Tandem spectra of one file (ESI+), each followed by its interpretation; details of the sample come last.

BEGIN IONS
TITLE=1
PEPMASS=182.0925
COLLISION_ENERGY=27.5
78.9527 4
91.0548 7 C7H7+ (loss of CH5N3O2)
95.0497 3 C6H7O+ (loss of C2H5N3O)
108.0448 7 C6H6NO+ (loss of C2H6N2O)
116.9862 3
119.0494 16
119.9788 4
123.0443 27 C7H7O2+ (loss of CH5N3)
125.0477 2
132.0442 5
136.0758 62
138.0552 5 C7H8NO2+ (loss of CH4N2)
140.0707 18 C7H10NO2+ (loss of CH2N2)
140.9528 3
147.0440 10
159.0506 3
163.9685 2
164.0708 7
165.0542 14
165.0662 42 C8H9N2O2+ (loss of NH3)
167.0690 17 C7H9N3O2+•
182.0927 100 C8H12N3O2+ precursor
END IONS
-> Ion C8H12N3O2+, likely [M+H]+ of C8H11N3O2; structure open. Estimated probability 0.80.

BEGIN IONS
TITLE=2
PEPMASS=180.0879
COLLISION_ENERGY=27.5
56.9658 2
71.0612 1 C3H7N2+ (loss of C4H3N3O)
85.0292 2
110.0353 6 C4H4N3O+ (loss of C3H6N2)
128.0460 1
135.0303 1 C5H3N4O+ (loss of C2H7N)
137.0821 3 C6H9N4+ (loss of HNCO)
153.0406 3
162.0335 1
162.0773 1 C7H8N5+ (loss of H2O)
180.0879 100 C7H10N5O+ precursor
END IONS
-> [M+H]+ of C7H9N5O; best candidate, uncertain: CN(C)c1nc2nc[nH]c2c(=O)[nH]1. Estimated probability 0.62.
Structure candidates for C7H9N5O [M+H]+, most likely first: CN(C)c1nc2nc[nH]c2c(=O)[nH]1 (0.62) | something else (0.38)

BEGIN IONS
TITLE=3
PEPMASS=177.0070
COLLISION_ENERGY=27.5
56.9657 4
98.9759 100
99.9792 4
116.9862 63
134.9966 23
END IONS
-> Likely calcium adduct ion: CaC4H9O5+. Estimated probability 0.76.

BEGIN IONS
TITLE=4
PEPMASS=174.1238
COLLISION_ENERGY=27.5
58.0409 4
69.0455 6 C3H5N2+ (loss of C4H11NO2)
70.9587 9
72.9379 5
76.0513 19
81.0705 2 C6H9+ (loss of CH7N3O2)
86.0355 3
86.0607 3 C4H8NO+ (loss of C3H8N2O)
88.0763 33 C4H10NO+ (loss of C3H6N2O)
88.9690 3
111.9847 16
129.9953 6
132.1024 3 C6H14NO2+ (loss of CH2N2)
132.9585 27
150.9689 37
155.9743 12
156.1133 58 C7H14N3O+ (loss of H2O)
174.1238 100 C7H16N3O2+ precursor
END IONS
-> Ion C7H16N3O2+, likely [M+H]+ of C7H15N3O2; structure open. Estimated probability 0.83.

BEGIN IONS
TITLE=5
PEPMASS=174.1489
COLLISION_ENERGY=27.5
55.0552 29 C4H7+ (loss of C5H13NO2)
57.0709 10 C4H9+ (loss of C5H11NO2)
67.0551 15 C5H7+ (loss of C4H13NO2)
69.0707 100 C5H9+ (loss of C4H11NO2)
70.9587 11
71.0863 6 C5H11+ (loss of C4H9NO2)
72.9379 4
73.0656 5 C4H9O+ (loss of C5H11NO)
79.0550 15 C6H7+ (loss of C3H13NO2)
81.0706 39 C6H9+ (loss of C3H11NO2)
83.0499 13 C5H7O+ (loss of C4H13NO)
86.0608 14 C4H8NO+ (loss of C5H12O)
93.0705 43 C7H9+ (loss of C2H11NO2)
95.0861 27 C7H11+ (loss of C2H9NO2)
97.0654 29 C6H9O+ (loss of C3H11NO)
97.1017 69 C7H13+ (loss of C2H7NO2)
100.0762 18 C5H10NO+ (loss of C4H10O)
111.1171 18 C8H15+ (loss of CH5NO2)
111.9848 17
114.0918 6 C6H12NO+ (loss of C3H8O)
114.1279 8 C7H16N+ (loss of C2H4O2)
121.1015 63 C9H13+ (loss of 2 H2O + NH3)
129.9954 6
132.9585 25
139.1118 85 C9H15O+ (loss of H2O + NH3)
150.9689 39
155.9742 8
156.1385 19 C9H18NO+ (loss of H2O)
END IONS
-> Ion C9H20NO2+, likely [M+H]+ of C9H19NO2; structure open. Estimated probability 0.88.

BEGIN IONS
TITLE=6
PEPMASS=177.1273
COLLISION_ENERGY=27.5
56.0504 25
67.0551 18 C5H7+ (loss of C7H10O)
69.0706 5 C5H9+ (loss of C7H8O)
72.0452 19
74.0607 5
76.0513 60
79.0550 21 C6H7+ (loss of C6H10O)
81.0706 30 C6H9+ (loss of C6H8O)
83.0862 6 C6H11+ (loss of C6H6O)
91.0548 22 C7H7+ (loss of C5H10O)
93.0704 60 C7H9+ (loss of C5H8O)
95.0497 8 C6H7O+ (loss of C6H10)
95.0860 7 C7H11+ (loss of C5H6O)
97.0654 8 C6H9O+ (loss of C6H8)
102.0554 10
105.0704 9 C8H9+ (loss of C4H8O)
107.0861 9 C8H11+ (loss of C4H6O)
117.0704 17 C9H9+ (loss of C3H8O)
118.0503 25
121.1012 5 C9H13+ (loss of C3H4O)
131.0856 20 C10H11+ (loss of C2H6O)
133.1013 25 C10H13+ (loss of C2H4O)
135.0788 4
135.1169 6 C10H15+ (loss of C2H2O)
149.1325 15 C11H17+ (loss of CO)
159.1169 51 C12H15+ (loss of H2O)
160.0717 23
177.1274 100 C12H17O+ precursor
END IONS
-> Composition C12H17O+; not identified further. Estimated probability 1.00.

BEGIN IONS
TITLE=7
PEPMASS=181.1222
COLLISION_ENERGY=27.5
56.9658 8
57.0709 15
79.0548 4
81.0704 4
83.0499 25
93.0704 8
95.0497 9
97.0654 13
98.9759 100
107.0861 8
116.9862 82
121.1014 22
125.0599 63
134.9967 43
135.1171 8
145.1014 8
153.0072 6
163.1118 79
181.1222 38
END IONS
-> Ion C11H17O2+, likely [M+H]+ of C11H16O2; structure open.

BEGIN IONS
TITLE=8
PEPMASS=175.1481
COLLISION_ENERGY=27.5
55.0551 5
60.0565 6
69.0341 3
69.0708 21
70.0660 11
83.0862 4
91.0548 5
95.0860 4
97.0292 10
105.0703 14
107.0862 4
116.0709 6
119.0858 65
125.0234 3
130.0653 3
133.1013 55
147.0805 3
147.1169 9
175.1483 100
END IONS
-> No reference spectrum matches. Formula: undetermined. Losses from the precursor: C2H4 to 147.1169, C3H6 to 133.1013, C4H8 to 119.0858. By mass alone: 147.1169 C11H15+, 133.1013 C10H13+, 119.0858 C9H11+, 107.0862 C8H11+, 105.0703 C8H9+, 95.0860 C7H11+, 91.0548 C7H7+, 83.0862 C6H11+.

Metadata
Source given for the study: Astragalus membranaceus
Mass spectrometer: Q Exactive
Dataset: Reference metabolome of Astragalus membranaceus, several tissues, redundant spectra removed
